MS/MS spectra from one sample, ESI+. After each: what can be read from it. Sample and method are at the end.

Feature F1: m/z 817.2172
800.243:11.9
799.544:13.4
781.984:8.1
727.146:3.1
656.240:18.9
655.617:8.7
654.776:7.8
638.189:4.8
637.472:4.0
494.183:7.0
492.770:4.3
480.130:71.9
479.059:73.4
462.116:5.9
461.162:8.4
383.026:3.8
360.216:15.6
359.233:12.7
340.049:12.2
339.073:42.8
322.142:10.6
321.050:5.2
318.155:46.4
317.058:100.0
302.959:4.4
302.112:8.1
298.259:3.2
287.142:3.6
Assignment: Best ion formula, uncertain: C38H41O20+. This scan alone may not settle the call. Elutes at 45.2 min. Collision energy 35.

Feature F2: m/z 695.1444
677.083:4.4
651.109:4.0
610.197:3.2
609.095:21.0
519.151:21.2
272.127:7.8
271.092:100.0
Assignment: Best ion formula, uncertain: C30H31O19+. This scan alone may not settle the call. Some main peaks are unassigned, so the spectrum may be mixed. Elutes at 45.3 min. Collision energy 35.

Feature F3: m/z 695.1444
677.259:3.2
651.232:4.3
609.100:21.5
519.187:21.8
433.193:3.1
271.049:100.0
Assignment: Best ion formula, uncertain: C30H31O19+. This scan alone may not settle the call. Some main peaks are unassigned, so the spectrum may be mixed. Elutes at 45.2 min. Collision energy 35.

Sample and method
Listed for the study as a whole: Petroselinum crispum, blank sample
MS platform: LTQ-FT (Thermo Fisher Scientific)
This injection: cultivar: Paramount; treatment: greenhouse grown; organism: Petroselinum crispum; tissue: shoot
Project: LC-MS analysis of parsley
